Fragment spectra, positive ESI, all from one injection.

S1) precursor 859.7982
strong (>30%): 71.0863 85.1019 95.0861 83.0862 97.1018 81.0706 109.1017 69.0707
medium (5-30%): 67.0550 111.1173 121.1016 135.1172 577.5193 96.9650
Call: Low-mass fragments fit 97.1018 C7H13+, 95.0861 C7H11+, 85.1019 C6H13+, 83.0862 C6H11+, 71.0863 C5H11+. No formula scored well. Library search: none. RT = 21.3 min CE 27.5.

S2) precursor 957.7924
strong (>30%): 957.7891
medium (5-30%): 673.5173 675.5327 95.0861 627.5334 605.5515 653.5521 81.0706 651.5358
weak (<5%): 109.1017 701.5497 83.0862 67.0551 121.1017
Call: Peaks explained: 627.5334 C39H72NaO4+, 95.0861 C7H11+, 81.0706 C6H9+. Ion formula C61H106NaO6+; adduct and structure open. Likely class: Glycerolipids. Estimated probability 0.99. RT = 21.3 min CE 27.5.

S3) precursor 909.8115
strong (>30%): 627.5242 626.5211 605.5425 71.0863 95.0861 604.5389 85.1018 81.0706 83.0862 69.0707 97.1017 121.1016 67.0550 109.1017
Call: Low-mass fragments fit 95.0861 C7H11+, 85.1018 C6H13+, 83.0862 C6H11+, 81.0706 C6H9+, 71.0863 C5H11+. No formula scored well. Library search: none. The spectrum may be mixed. RT = 21.4 min CE 27.5.

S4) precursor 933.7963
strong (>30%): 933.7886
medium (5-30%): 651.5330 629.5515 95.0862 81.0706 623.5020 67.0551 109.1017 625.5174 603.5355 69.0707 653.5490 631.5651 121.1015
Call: Low-mass fragments fit 109.1017 C8H13+, 95.0862 C7H11+, 81.0706 C6H9+, 69.0707 C5H9+, 67.0551 C5H7+. No formula scored well. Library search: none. RT = 21.4 min CE 27.5.

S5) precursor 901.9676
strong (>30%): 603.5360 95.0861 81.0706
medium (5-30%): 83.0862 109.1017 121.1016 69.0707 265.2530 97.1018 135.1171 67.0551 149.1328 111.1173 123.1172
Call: Low-mass fragments fit 109.1017 C8H13+, 95.0861 C7H11+, 83.0862 C6H11+, 81.0706 C6H9+, 69.0707 C5H9+. No formula scored well. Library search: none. The spectrum may be mixed. RT = 21.4 min CE 27.5.

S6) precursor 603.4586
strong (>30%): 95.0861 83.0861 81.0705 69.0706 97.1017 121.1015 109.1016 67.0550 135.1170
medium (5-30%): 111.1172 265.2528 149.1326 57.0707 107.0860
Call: Low-mass fragments fit 97.1017 C7H13+, 95.0861 C7H11+, 83.0861 C6H11+, 81.0705 C6H9+, 69.0706 C5H9+. Formula candidates: C32H63N2O8+ (93% of fragment height); C44H59O+ (93% of fragment height). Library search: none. The spectrum may be mixed. RT = 21.4 min CE 27.5.

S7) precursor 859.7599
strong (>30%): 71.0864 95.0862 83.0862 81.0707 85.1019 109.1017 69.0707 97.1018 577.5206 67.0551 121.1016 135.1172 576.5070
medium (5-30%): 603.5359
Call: Low-mass fragments fit 95.0862 C7H11+, 85.1019 C6H13+, 83.0862 C6H11+, 81.0707 C6H9+, 71.0864 C5H11+. No formula scored well. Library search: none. RT = 21.4 min CE 27.5.

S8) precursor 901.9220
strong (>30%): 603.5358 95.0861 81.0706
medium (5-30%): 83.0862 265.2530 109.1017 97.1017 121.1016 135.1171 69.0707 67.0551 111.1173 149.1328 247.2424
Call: Low-mass fragments fit 109.1017 C8H13+, 97.1017 C7H13+, 95.0861 C7H11+, 83.0862 C6H11+, 81.0706 C6H9+. No formula scored well. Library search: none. The spectrum may be mixed. RT = 21.4 min CE 27.5.

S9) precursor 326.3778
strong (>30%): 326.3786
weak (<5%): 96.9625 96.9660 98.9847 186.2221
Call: Ion formula probably C22H48N+. RT = 21.4 min CE 27.5.

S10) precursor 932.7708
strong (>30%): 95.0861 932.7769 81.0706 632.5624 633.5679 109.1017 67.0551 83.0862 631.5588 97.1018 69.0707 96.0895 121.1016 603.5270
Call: Low-mass fragments fit 109.1017 C8H13+, 95.0861 C7H11+, 83.0862 C6H11+, 81.0706 C6H9+, 67.0551 C5H7+. No formula scored well. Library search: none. The spectrum may be mixed. RT = 21.4 min CE 27.5.

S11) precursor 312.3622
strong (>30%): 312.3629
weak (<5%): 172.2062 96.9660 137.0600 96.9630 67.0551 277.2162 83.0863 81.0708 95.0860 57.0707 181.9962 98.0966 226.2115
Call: Ion formula probably C21H46N+. A better scan would help confirm this. RT = 21.4 min CE 27.5.

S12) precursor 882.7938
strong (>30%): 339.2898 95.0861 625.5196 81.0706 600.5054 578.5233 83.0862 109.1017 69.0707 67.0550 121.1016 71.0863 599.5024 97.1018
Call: Fragment formulas: 339.2898 C21H39O3+, 95.0861 C7H11+. Ion formula probably C57H104NO5+. Estimated probability 0.55. RT = 21.4 min CE 27.5.

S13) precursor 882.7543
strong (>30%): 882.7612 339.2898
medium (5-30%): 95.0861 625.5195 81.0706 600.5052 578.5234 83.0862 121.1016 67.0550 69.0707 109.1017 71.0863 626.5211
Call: Ion formula probably C54H101NNaO6+. Another ion of the same compound would help confirm this. Estimated probability 0.71. The spectrum may be mixed. RT = 21.4 min CE 27.5.

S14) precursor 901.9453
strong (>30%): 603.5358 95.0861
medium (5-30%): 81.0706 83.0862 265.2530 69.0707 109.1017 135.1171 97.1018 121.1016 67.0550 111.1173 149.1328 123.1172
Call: Low-mass fragments fit 109.1017 C8H13+, 95.0861 C7H11+, 83.0862 C6H11+, 81.0706 C6H9+, 69.0707 C5H9+. No formula scored well. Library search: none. The spectrum may be mixed. RT = 21.5 min CE 27.5.

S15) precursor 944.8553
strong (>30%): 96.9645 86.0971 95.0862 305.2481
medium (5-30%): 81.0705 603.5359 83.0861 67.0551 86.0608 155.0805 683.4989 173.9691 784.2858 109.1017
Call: Ion formula probably C60H112NO6+. What was isolated is the M+2 isotope of that ion. Estimated probability 0.57. RT = 21.5 min CE 27.5.

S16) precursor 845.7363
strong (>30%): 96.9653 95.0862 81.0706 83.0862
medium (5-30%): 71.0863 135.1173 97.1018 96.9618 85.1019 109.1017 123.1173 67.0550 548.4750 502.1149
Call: Low-mass fragments fit 97.1018 C7H13+, 95.0862 C7H11+, 83.0862 C6H11+, 81.0706 C6H9+, 71.0863 C5H11+. No formula scored well. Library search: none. RT = 21.5 min CE 27.5.

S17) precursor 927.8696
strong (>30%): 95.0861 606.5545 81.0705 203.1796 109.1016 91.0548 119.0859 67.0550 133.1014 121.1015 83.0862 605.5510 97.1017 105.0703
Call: Low-mass fragments fit 119.0859 C9H11+, 109.1016 C8H13+, 95.0861 C7H11+, 91.0548 C7H7+, 81.0705 C6H9+. No formula scored well. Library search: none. The spectrum may be mixed. RT = 21.5 min CE 27.5.

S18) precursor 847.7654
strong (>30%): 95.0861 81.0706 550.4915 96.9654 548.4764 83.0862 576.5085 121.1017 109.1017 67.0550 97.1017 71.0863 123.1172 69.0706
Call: Low-mass fragments fit 109.1017 C8H13+, 95.0861 C7H11+, 83.0862 C6H11+, 81.0706 C6H9+, 67.0550 C5H7+. No formula scored well. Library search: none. RT = 21.5 min CE 27.5.

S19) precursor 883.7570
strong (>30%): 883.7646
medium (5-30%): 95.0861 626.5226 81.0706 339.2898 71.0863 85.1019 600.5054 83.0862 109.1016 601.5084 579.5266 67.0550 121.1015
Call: Low-mass fragments fit 95.0861 C7H11+, 85.1019 C6H13+, 83.0862 C6H11+, 81.0706 C6H9+, 71.0863 C5H11+. No formula scored well. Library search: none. The spectrum may be mixed. RT = 21.5 min CE 27.5.

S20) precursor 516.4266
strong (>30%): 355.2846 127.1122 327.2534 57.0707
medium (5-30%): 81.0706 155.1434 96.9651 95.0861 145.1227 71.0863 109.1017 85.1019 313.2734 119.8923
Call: Fragments: 327.2534 C19H35O4+, 127.1122 C8H15O+, 81.0706 C6H9+, 57.0707 C4H9+. Ion formula C29H58NO6+; adduct and structure open. Likely class: Glycerolipids. Estimated probability 1.00. RT = 21.5 min CE 27.5.

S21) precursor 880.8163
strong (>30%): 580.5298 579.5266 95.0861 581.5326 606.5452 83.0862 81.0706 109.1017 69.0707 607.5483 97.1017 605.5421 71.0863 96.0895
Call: Low-mass fragments fit 109.1017 C8H13+, 95.0861 C7H11+, 83.0862 C6H11+, 81.0706 C6H9+, 69.0707 C5H9+. No formula scored well. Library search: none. RT = 21.5 min CE 27.5.

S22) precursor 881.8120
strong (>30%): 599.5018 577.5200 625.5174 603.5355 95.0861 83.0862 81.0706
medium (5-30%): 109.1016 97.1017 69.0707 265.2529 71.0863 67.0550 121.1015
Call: Low-mass fragments fit 109.1016 C8H13+, 97.1017 C7H13+, 95.0861 C7H11+, 83.0862 C6H11+, 81.0706 C6H9+. No formula scored well. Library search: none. The spectrum may be mixed. RT = 21.5 min CE 27.5.

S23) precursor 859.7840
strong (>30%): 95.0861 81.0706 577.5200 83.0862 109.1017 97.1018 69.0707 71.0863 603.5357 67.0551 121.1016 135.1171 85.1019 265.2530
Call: Low-mass fragments fit 109.1017 C8H13+, 97.1018 C7H13+, 95.0861 C7H11+, 83.0862 C6H11+, 81.0706 C6H9+. No formula scored well. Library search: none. RT = 21.5 min CE 27.5.

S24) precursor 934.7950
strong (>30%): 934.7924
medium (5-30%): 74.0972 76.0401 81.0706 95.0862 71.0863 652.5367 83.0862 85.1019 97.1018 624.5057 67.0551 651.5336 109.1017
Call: Low-mass fragments fit 95.0862 C7H11+, 81.0706 C6H9+, 76.0401 C2H6NO2+, 74.0972 C4H12N+, 71.0863 C5H11+. No formula scored well. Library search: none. RT = 21.5 min CE 27.5.

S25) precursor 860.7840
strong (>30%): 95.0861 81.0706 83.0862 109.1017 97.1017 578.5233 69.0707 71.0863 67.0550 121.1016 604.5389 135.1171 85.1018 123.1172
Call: Low-mass fragments fit 109.1017 C8H13+, 97.1017 C7H13+, 95.0861 C7H11+, 83.0862 C6H11+, 81.0706 C6H9+. No formula scored well. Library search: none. RT = 21.5 min CE 27.5.

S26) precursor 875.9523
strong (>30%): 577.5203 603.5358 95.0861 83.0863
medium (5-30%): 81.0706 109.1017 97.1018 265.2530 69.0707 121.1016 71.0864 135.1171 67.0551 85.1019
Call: Low-mass fragments fit 109.1017 C8H13+, 97.1018 C7H13+, 95.0861 C7H11+, 83.0863 C6H11+, 81.0706 C6H9+. No formula scored well. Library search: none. The spectrum may be mixed. RT = 21.5 min CE 27.5.

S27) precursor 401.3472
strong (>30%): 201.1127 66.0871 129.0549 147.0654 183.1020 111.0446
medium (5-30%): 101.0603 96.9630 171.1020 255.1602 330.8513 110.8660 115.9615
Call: Low-mass fragments fit 129.0549 C6H9O3+, 111.0446 C6H7O2+, 101.0603 C5H9O2+. No formula scored well. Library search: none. RT = 21.6 min CE 27.5.

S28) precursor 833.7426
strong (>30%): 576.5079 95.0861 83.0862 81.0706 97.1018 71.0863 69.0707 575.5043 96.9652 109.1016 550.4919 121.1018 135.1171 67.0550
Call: Low-mass fragments fit 97.1018 C7H13+, 95.0861 C7H11+, 83.0862 C6H11+, 81.0706 C6H9+, 71.0863 C5H11+. No formula scored well. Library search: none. RT = 21.6 min CE 27.5.

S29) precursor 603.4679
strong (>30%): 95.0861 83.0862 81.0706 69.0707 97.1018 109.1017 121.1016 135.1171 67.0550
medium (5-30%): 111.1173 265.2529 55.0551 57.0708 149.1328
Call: Low-mass fragments fit 97.1018 C7H13+, 95.0861 C7H11+, 83.0862 C6H11+, 81.0706 C6H9+, 69.0707 C5H9+. Formula candidates: C43H59N2+ (88% of fragment height). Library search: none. The spectrum may be mixed. RT = 21.6 min CE 27.5.

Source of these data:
Organism or sample type: Homo sapiens
Acquired on: Thermo Q Exactive Orbitrap
This injection: extract: hexane phase (neutral lipids); clinical group: healthy; material: adipose tissue; extraction phase: HEX; chromatography: Reversed phase; Thermo Accucore C18 (150 x 2.1mm,2.6um); sample source: Abdominal WAT
Title: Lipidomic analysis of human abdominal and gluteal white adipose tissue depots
